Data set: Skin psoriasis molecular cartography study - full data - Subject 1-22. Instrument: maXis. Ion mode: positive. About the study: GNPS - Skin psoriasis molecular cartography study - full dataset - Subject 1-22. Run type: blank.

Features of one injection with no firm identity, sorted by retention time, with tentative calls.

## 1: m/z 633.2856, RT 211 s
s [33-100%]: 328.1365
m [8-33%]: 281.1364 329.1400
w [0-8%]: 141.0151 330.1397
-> Candidate ion formulas, none certain: C31H46NaO12+ 0.17. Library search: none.

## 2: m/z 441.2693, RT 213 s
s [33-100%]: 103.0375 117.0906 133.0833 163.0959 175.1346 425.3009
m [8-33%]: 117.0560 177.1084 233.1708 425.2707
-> The ion is C20H41O10+. A better scan would help confirm this.

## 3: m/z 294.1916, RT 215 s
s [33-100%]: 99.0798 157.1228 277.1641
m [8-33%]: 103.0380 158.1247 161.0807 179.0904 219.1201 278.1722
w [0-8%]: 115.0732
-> C13H28NO6+; most likely C13H24O6 as [M+NH4]+. No structure assigned.
Fragment ions: 99.0798 = C6H11O+; 103.0380 = C4H7O3+; 157.1228 = C9H17O2+; 161.0807 = C7H13O4+; 179.0904 = C7H15O5+; 277.1641 = C13H25O6+ (NH3 lost)

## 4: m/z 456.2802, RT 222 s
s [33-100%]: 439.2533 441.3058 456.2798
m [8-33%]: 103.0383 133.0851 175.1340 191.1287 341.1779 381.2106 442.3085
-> Mass differences fit NH3 to 439.2533. By mass alone: 103.0383 C4H7O3+. Formula: undetermined. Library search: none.

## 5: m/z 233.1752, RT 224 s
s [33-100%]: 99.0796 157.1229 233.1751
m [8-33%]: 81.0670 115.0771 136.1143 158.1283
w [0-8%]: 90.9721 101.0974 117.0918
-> Tentative composition C12H25O4+. This ion alone may not settle the call.
Fragment ions: 99.0796 = C6H11O+; 117.0918 = C6H13O2+; 157.1229 = C9H17O2+ (C3H8O2 lost); 233.1751 = C12H25O4+ (precursor)

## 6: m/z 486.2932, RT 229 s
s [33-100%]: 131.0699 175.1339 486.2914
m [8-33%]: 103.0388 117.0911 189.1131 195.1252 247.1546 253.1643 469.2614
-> Tentative composition C21H44NO11+. The call may need more than this one scan.
Fragment ions: 103.0388 = C4H7O3+; 117.0911 = C6H13O2+; 189.1131 = C9H17O4+; 195.1252 = C11H17NO2+•; 247.1546 = C12H23O5+; 253.1643 = C11H25O6+; 469.2614 = C21H41O11+ (NH3 lost); 486.2914 = C21H44NO11+ (precursor)

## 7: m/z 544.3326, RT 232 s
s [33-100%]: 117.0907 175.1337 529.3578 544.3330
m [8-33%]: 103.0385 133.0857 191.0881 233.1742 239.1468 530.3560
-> C24H50NO12+; most likely C24H46O12 as [M+NH4]+. No structure assigned. A better scan would help confirm this.
Fragment ions: 103.0385 = C4H7O3+; 117.0907 = C6H13O2+; 133.0857 = C6H13O3+; 233.1742 = C12H25O4+; 239.1468 = C10H23O6+; 544.3330 = C24H50NO12+ (precursor)

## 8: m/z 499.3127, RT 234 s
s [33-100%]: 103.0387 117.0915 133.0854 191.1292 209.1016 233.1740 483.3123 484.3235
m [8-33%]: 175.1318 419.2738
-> Tentative composition C23H47O11+. A better scan would help confirm this.

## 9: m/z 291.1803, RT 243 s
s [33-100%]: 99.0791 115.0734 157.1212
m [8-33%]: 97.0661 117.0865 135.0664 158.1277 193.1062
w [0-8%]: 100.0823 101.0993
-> Tentative composition C14H27O6+. This ion alone may not settle the call.

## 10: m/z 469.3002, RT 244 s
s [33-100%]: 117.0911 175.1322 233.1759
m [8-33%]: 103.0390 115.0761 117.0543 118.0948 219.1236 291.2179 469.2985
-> C22H45O10+; most likely C22H44O10 as [M+H]+. No structure assigned.
Fragment ions: 103.0390 = C4H7O3+; 115.0761 = C6H11O2+; 117.0543 = C5H9O3+; 117.0911 = C6H13O2+; 219.1236 = C10H19O5+; 233.1759 = C12H25O4+; 291.2179 = C15H31O5+; 469.2985 = C22H45O10+ (precursor)

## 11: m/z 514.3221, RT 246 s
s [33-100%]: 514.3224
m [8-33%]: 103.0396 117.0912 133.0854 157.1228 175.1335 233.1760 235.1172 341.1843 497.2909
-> By mass alone: 157.1228 C9H17O2+, 103.0396 C4H7O3+. Candidate ion formulas, none certain: C23H48NO11+ 0.36; C27H48NO6S+ 0.10. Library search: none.

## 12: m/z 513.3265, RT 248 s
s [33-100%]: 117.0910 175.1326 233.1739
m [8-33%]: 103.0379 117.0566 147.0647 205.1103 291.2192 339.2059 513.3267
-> C24H49O11+; most likely C24H48O11 as [M+H]+. No structure assigned.
Fragment ions: 103.0379 = C4H7O3+; 117.0910 = C6H13O2+; 147.0647 = C6H11O4+; 233.1739 = C12H25O4+; 513.3267 = C24H49O11+ (precursor)

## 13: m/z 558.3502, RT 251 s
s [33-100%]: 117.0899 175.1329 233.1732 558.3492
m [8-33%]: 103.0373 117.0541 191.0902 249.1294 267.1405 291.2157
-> Tentative composition C25H52NO12+. This ion alone may not settle the call.
Fragment ions: 117.0541 = C5H9O3+; 117.0899 = C6H13O2+; 191.0902 = C8H15O5+; 233.1732 = C12H25O4+; 291.2157 = C15H31O5+; 558.3492 = C25H52NO12+ (precursor)

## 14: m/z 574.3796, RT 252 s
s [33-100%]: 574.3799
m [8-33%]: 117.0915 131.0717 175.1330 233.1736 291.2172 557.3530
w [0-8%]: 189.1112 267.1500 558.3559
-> Mass differences fit NH3 to 557.3530. By mass alone: 117.0915 C6H13O2+. Formula: undetermined. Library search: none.

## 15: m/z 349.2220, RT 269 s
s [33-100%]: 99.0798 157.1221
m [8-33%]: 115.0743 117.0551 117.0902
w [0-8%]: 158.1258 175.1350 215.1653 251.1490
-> Tentative composition C17H33O7+.
Fragment ions: 99.0798 = C6H11O+; 115.0743 = C6H11O2+; 117.0551 = C5H9O3+; 117.0902 = C6H13O2+; 157.1221 = C9H17O2+; 215.1653 = C12H23O3+; 251.1490 = C11H23O6+ (C6H10O lost)

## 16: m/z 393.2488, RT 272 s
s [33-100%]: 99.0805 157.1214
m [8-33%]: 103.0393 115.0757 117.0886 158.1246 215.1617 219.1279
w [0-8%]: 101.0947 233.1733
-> C19H37O8+; most likely C19H36O8 as [M+H]+. No structure assigned.
Fragment ions: 99.0805 = C6H11O+; 103.0393 = C4H7O3+; 115.0757 = C6H11O2+; 157.1214 = C9H17O2+; 233.1733 = C12H25O4+

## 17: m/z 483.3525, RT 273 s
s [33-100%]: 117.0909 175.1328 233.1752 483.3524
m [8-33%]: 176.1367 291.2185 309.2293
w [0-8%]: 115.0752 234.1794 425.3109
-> Tentatively PPG (8), CC(O)COC(C)COC(C)COC(C)COC(C)COC(C)COC(C)COC(C)CO (C24H50O9, [M+H]+).
Fragment ions: 115.0752 = C6H11O2+; 117.0909 = C6H13O2+; 233.1752 = C12H25O4+; 291.2185 = C15H31O5+; 309.2293 = C15H33O6+; 425.3109 = C21H45O8+ (C3H6O lost); 483.3524 = C24H51O9+ (precursor)
Chance of each structure for C24H50O9 [M+H]+: PPG (8), CC(O)COC(C)COC(C)COC(C)COC(C)COC(C)COC(C)COC(C)CO, p=0.60; CC(O)COC(C)COC(C)COC(C)COCC(C)OCC(C)OCC(C)OCC(C)O, p=0.06; OCCCOCCCOCCCOCCCOCCCOCCCOCCCOCCCO, p=0.06; other, p=0.28

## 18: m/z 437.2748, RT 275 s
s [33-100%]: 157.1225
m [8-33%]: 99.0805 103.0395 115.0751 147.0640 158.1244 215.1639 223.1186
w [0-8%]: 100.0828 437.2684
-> C21H41O9+; most likely C21H40O9 as [M+H]+. No structure assigned.
Fragment ions: 99.0805 = C6H11O+; 103.0395 = C4H7O3+; 115.0751 = C6H11O2+; 147.0640 = C6H11O4+; 157.1225 = C9H17O2+; 215.1639 = C12H23O3+; 223.1186 = C9H19O6+
Chance of each structure for C21H40O9 [M+H]+: C=CCOCC(C)OCC(C)OCC(C)OCC(C)OCCOCCOCC(=O)O (in silico), p=0.10; other, p=0.90

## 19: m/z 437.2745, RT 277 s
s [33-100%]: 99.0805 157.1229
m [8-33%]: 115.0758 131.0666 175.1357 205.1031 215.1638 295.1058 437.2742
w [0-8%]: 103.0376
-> Tentative composition C21H41O9+. This ion alone may not settle the call.
Fragment ions: 99.0805 = C6H11O+; 103.0376 = C4H7O3+; 115.0758 = C6H11O2+; 157.1229 = C9H17O2+; 215.1638 = C12H23O3+; 437.2742 = C21H41O9+ (precursor)

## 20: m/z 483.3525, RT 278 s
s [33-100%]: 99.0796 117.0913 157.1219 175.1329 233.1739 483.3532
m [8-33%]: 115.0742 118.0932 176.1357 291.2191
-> Tentatively PPG (8), CC(O)COC(C)COC(C)COC(C)COC(C)COC(C)COC(C)COC(C)CO (C24H50O9, [M+H]+). Class: Organooxygen compounds.
Fragment ions: 99.0796 = C6H11O+; 115.0742 = C6H11O2+; 117.0913 = C6H13O2+; 157.1219 = C9H17O2+; 233.1739 = C12H25O4+; 483.3532 = C24H51O9+ (precursor)
Chance of each structure for C24H50O9 [M+H]+: PPG (8), CC(O)COC(C)COC(C)COC(C)COC(C)COC(C)COC(C)COC(C)CO, p=0.59; CC(O)COC(C)COC(C)COC(C)COCC(C)OCC(C)OCC(C)OCC(C)O, p=0.06; OCCCOCCCOCCCOCCCOCCCOCCCOCCCOCCCO, p=0.06; other, p=0.29

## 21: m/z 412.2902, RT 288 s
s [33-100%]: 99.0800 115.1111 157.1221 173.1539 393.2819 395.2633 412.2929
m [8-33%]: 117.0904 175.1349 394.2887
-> Mass differences fit NH3 to 395.2633. Formula: undetermined. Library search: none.

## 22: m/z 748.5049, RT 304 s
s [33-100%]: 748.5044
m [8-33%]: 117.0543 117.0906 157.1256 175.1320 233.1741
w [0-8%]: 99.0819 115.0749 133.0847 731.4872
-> By mass alone: 117.0543 C5H9O3+. Formula: undetermined. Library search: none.

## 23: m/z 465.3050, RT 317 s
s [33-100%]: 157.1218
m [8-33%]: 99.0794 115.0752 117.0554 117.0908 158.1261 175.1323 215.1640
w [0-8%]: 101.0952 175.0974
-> C23H45O9+; most likely C23H44O9 as [M+H]+. No structure assigned.
Fragment ions: 99.0794 = C6H11O+; 101.0952 = C6H13O+; 115.0752 = C6H11O2+; 117.0554 = C5H9O3+; 117.0908 = C6H13O2+; 157.1218 = C9H17O2+; 175.0974 = C8H15O4+; 215.1640 = C12H23O3+

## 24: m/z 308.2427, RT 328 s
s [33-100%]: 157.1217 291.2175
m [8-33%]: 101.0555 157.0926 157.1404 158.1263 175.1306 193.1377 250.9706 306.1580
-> Mass differences fit NH3 to 291.2175. Candidate ion formulas, none certain: C15H34NO5+ 0.28. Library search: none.

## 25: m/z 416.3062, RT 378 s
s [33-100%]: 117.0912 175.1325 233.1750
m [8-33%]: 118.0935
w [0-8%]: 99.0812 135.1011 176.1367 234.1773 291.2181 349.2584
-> By mass alone: 135.1011 C6H15O3+, 99.0812 C6H11O+. Formula: undetermined. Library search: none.

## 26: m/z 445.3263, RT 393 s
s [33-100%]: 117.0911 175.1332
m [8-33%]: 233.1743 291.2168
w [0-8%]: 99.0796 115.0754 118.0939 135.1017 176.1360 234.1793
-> By mass alone: 135.1017 C6H15O3+. Candidate ion formulas, none certain: C23H45N2O6+ 0.24. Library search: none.

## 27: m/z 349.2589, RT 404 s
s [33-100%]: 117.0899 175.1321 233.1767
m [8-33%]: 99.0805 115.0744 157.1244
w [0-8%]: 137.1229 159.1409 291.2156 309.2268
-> Possibly a dimer of the ion at 175.1321. Candidate ion formulas, none certain: C19H33N4O2+ 0.17. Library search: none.
